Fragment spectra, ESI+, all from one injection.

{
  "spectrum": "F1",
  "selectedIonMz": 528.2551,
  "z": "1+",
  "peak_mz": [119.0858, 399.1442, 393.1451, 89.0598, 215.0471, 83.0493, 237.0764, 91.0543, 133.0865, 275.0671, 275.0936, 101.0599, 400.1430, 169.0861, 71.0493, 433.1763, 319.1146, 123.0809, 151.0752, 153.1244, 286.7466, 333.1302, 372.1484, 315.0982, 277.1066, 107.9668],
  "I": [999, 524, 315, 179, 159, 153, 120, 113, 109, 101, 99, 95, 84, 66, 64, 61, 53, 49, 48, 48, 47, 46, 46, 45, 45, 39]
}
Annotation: Fragments with one fitting formula: 133.0865 C6H13O3+, 119.0858 C9H11+, 101.0599 C5H9O2+, 91.0543 C7H7+, 89.0598 C4H9O2+, 83.0493 C5H7O+, 71.0493 C4H7O+. Often a marker: 89.0598 (polyethylene glycol unit); isomers are possible. Retention 5.7 min.

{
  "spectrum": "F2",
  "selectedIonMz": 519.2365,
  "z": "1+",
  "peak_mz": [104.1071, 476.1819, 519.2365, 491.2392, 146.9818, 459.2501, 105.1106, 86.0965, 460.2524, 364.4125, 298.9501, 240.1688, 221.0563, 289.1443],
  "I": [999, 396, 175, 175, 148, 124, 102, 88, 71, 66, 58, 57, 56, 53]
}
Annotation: Fragments with one fitting formula: 104.1071 C5H14NO+, 86.0965 C5H12N+. Often a marker: 104.1071 (choline); isomers are possible. Retention 5.7 min.

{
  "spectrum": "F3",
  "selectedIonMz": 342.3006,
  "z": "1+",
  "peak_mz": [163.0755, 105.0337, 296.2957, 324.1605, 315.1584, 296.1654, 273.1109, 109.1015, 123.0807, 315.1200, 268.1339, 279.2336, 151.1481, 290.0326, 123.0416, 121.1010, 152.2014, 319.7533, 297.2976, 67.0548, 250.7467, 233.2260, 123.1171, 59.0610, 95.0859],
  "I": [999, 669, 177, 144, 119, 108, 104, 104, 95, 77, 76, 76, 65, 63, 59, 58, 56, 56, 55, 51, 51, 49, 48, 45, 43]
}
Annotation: C20H40NO3+; most likely C20H39NO3 as [M+H]+. No structure assigned. Retention 5.7 min.

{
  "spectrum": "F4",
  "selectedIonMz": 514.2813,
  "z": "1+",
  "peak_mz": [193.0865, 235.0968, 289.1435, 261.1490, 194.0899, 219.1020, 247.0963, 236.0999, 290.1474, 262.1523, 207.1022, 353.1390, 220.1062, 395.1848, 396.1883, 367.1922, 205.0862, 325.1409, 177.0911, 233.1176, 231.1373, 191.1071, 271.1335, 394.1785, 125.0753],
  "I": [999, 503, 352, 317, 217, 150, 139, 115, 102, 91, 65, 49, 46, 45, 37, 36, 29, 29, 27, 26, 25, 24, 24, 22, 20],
  "ion": ["C11H13O3+", "C13H15O4+", "C17H21O4+", "C16H21O3+", "", "C13H15O3+", "C14H15O4+", "", "", "", "C12H15O3+", "C21H21O5+", "", "C24H27O5+", "", "", "", "", "", "", "", "", "", "", ""]
}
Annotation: Ion formula probably C29H40NO7+. Retention 5.7 min.

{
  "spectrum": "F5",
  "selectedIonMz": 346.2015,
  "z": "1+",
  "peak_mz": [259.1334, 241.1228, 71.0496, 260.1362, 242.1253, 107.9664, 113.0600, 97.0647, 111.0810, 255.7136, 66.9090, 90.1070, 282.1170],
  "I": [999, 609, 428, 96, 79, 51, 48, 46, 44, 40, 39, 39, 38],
  "ion": ["C16H19O3+ (loss of C4H9NO)", "C16H17O2+", "C4H7O+", "", "", "", "C6H9O2+", "C6H9O+", "C7H11O+", "", "", "", ""]
}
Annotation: Ion formula probably C20H28NO4+. Retention 5.7 min.
Ranked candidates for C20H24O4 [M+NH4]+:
- (4-butanoyloxy-2,3-dimethylnaphthalen-1-yl) butanoate, CCCC(=O)Oc1c(C)c(C)c(OC(=O)CCC)c2ccccc12, p=0.07
- Cc1c(C)c(OC(=O)C(C)C)c2ccccc2c1OC(=O)C(C)C, p=0.06
- CCc1cc(OC(=O)C(C)C)c2ccccc2c1OC(=O)C(C)C, p=0.03
- not listed, p=0.84

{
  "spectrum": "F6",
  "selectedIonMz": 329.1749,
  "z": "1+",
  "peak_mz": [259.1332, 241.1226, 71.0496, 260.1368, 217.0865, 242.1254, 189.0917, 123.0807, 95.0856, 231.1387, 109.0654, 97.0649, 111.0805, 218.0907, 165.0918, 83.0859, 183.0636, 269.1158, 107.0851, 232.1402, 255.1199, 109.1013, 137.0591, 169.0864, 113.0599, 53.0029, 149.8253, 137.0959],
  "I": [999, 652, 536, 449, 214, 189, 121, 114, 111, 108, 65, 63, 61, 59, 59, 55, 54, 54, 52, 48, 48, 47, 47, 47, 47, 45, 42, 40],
  "ion": ["C16H19O3+ (loss of C4H6O)", "C16H17O2+ (loss of C4H8O2)", "C4H7O+", "", "C13H13O3+", "", "C12H13O2+", "", "C7H11+", "C15H19O2+ (loss of C5H6O2)", "C7H9O+", "C6H9O+", "C7H11O+", "", "C10H13O2+", "C6H11+", "", "", "C8H11+", "", "", "C8H13+", "C8H9O2+", "C9H13O3+", "C6H9O2+", "C3HO+", "", "C9H13O+"]
}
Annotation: C20H25O4+; most likely C20H24O4 as [M+H]+. No structure assigned. Retention 5.7 min.

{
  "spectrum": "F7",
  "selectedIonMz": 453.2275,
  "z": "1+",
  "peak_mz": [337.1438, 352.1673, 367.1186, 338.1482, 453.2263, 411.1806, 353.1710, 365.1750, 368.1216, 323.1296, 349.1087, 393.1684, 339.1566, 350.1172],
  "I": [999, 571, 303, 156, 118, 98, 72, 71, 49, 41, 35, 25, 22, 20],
  "ion": ["C21H21O4+", "C22H24O4+•", "C21H19O6+ (loss of C6H14)", "", "C27H33O6+ (precursor)", "C24H27O6+ (loss of C3H6)", "", "C23H25O4+ (loss of C4H8O2)", "", "C20H19O4+", "", "", "", ""]
}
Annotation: C27H33O6+; most likely C27H32O6 as [M+H]+. No structure assigned. Retention 5.8 min.

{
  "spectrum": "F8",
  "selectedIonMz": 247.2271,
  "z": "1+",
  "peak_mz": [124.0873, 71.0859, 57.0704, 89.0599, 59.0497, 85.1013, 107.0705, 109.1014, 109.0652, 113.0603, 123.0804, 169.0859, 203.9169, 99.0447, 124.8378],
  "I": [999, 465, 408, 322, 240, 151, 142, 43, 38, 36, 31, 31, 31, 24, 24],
  "ion": ["", "C5H11+", "C4H9+", "", "C3H7O+", "C6H13+", "C4H11O3+", "C8H13+", "", "", "", "", "", "", ""]
}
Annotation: The ion is C14H31O3+. Likely class: Organooxygen compounds. Retention 5.8 min.

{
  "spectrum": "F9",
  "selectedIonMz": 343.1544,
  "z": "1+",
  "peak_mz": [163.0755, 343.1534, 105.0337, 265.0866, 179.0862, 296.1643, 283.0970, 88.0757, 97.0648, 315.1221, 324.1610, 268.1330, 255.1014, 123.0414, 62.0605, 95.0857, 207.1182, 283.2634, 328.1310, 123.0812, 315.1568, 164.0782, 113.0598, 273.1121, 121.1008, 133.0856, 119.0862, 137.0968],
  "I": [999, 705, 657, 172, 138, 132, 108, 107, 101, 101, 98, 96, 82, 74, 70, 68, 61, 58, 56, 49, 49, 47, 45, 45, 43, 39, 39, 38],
  "ion": ["C10H11O2+", "C20H23O5+ (precursor)", "C7H5O+", "C17H13O3+ (loss of C3H10O2)", "C14H11+", "", "C17H15O4+ (loss of C3H8O)", "", "C6H9O+", "C18H19O5+ (loss of C2H4)", "", "", "C16H15O3+ (loss of C4H8O2)", "", "", "C7H11+", "C16H15+", "", "", "", "", "", "C6H9O2+", "C16H17O4+ (loss of C4H6O)", "C9H13+", "", "", ""]
}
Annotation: [M+H]+ of C20H22O5; probably Di(propylene glycol) dibenzoate, CC(COCC(C)OC(=O)c1ccccc1)OC(=O)c1ccccc1 or a near isomer. Retention 5.8 min.
Ranked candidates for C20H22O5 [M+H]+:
- Di(propylene glycol) dibenzoate, CC(COCC(C)OC(=O)c1ccccc1)OC(=O)c1ccccc1, p=0.43
- 2-(2-benzoyloxypropoxy)propyl benzoate, CC(COC(=O)c1ccccc1)OCC(C)OC(=O)c1ccccc1, p=0.23
- 3-(3-benzoyloxypropoxy)propyl benzoate, O=C(OCCCOCCCOC(=O)c1ccccc1)c1ccccc1, p=0.07
- 3-(2-benzoyloxypropoxy)propyl benzoate, CC(COCCCOC(=O)c1ccccc1)OC(=O)c1ccccc1, p=0.04
- not listed, p=0.23

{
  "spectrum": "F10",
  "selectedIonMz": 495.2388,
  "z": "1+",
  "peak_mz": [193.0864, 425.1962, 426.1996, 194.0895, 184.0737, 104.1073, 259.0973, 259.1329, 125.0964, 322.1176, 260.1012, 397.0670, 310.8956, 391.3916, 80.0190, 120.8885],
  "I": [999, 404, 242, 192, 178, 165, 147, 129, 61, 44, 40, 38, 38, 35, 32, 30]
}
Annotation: Fragments with one fitting formula: 125.0964 C8H13O+, 104.1073 C5H14NO+. Often a marker: 104.1073 (choline); isomers are possible. Retention 5.8 min.

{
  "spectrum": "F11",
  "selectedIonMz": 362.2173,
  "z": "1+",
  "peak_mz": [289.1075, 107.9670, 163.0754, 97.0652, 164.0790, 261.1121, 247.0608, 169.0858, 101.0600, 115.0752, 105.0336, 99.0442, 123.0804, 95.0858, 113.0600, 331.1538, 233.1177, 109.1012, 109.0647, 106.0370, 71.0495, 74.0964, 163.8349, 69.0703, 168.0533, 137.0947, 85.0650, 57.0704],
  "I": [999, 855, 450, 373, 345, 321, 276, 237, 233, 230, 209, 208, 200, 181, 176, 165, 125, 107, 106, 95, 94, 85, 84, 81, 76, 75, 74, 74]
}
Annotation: Fragments with one fitting formula: 113.0600 C6H9O2+, 109.1012 C8H13+, 101.0600 C5H9O2+, 99.0442 C5H7O2+, 97.0652 C6H9O+, 95.0858 C7H11+, 85.0650 C5H9O+, 74.0964 C4H12N+, 71.0495 C4H7O+, 69.0703 C5H9+, 57.0704 C4H9+. Retention 5.8 min.

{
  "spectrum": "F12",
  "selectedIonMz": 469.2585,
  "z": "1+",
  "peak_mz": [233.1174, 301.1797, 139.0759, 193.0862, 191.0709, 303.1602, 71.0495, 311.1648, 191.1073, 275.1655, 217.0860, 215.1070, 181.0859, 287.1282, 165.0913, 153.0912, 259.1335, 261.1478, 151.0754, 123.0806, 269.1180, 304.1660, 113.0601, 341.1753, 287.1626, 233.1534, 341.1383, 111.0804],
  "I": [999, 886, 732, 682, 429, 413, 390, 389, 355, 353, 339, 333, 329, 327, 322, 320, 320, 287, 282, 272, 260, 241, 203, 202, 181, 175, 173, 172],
  "ion": ["C14H17O3+", "C19H25O3+", "C8H11O2+", "C11H13O3+", "C11H11O3+", "C18H23O4+", "C4H7O+", "C20H23O3+", "C12H15O2+", "C17H23O3+", "C13H13O3+", "C14H15O2+", "C10H13O3+", "C17H19O4+", "C10H13O2+", "C9H13O2+", "C16H19O3+", "", "C9H11O2+", "", "C17H17O3+", "", "C6H9O2+", "C21H25O4+", "", "C15H21O2+", "C20H21O5+", "C7H11O+"]
}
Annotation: C28H37O6+; most likely C28H36O6 as [M+H]+. No structure assigned. This scan alone may not settle the call. Retention 5.8 min.

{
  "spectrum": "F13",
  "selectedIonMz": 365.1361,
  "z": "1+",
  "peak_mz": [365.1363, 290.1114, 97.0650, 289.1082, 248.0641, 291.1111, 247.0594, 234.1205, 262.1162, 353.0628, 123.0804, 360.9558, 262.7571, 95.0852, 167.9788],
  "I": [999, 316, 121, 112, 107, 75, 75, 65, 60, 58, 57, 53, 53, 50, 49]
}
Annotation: Ion formula probably C20H22NaO5+. This scan alone may not settle the call. Retention 5.8 min.

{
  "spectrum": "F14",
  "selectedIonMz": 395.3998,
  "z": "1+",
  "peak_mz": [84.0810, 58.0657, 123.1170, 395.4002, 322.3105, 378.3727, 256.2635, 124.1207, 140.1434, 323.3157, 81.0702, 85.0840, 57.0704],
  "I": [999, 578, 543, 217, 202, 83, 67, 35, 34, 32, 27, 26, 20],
  "ion": ["C5H10N+", "C3H8N+", "C9H15+", "C25H51N2O+ (precursor)", "C21H40NO+ (loss of C4H11N)", "C25H48NO+ (loss of NH3)", "C16H34NO+", "", "", "", "", "", ""]
}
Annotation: [M+H]+ of C25H50N2O; probably N-(2,2,6,6-tetramethylpiperidin-4-yl)hexadecanamide, CCCCCCCCCCCCCCCC(=O)NC1CC(C)(C)NC(C)(C)C1 or a near isomer. Likely class: Fatty Acyls. Retention 5.8 min.
Ranked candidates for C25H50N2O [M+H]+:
- N-(2,2,6,6-tetramethylpiperidin-4-yl)hexadecanamide, CCCCCCCCCCCCCCCC(=O)NC1CC(C)(C)NC(C)(C)C1, p=0.71
- not listed, p=0.29

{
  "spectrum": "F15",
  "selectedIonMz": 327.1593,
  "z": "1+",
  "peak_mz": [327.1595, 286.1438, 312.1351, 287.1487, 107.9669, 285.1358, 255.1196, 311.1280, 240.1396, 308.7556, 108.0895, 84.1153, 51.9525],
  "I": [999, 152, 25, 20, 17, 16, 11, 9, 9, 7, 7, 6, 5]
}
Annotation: The ion is C20H23O4+. This scan alone may not settle the call. Retention 5.8 min.

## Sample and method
Organism or sample type: Homo sapiens
Instrument: Q Exactive
Treatment: peroxymonosulfate bleaching
Material: tooth crown (enamel and dentin)
Method: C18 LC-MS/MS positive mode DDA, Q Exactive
Data set: phase 3 300 human teeth samples
